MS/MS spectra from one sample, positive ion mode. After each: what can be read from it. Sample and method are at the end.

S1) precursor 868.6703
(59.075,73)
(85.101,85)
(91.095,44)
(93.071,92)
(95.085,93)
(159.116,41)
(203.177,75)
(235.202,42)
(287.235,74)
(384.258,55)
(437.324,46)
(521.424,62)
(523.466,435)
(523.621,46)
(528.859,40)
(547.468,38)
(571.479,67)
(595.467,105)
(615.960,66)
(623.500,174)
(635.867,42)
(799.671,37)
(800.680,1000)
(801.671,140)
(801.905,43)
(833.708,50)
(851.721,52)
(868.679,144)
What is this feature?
By mass alone: 95.085 C7H11+, 85.101 C6H13+.

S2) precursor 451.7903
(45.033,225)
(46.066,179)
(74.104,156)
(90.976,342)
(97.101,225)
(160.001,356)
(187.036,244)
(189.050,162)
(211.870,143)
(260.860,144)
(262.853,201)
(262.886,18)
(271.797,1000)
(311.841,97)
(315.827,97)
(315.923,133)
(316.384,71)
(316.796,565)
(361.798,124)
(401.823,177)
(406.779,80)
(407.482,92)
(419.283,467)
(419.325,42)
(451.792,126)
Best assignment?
By mass alone: 97.101 C7H13+, 45.033 C2H5O+.

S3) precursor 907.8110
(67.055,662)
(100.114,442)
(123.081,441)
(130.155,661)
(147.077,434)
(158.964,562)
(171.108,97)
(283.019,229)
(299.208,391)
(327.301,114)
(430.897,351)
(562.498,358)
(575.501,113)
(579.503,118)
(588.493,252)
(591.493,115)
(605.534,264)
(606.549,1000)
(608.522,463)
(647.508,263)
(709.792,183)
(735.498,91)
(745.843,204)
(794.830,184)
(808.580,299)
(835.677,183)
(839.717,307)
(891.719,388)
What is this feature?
By mass alone: 123.081 C8H11O+, 67.055 C5H7+.

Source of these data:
Organism or sample type: Homo sapiens
Mass spectrometer: 6545 Q-TOF LC/MS
Title: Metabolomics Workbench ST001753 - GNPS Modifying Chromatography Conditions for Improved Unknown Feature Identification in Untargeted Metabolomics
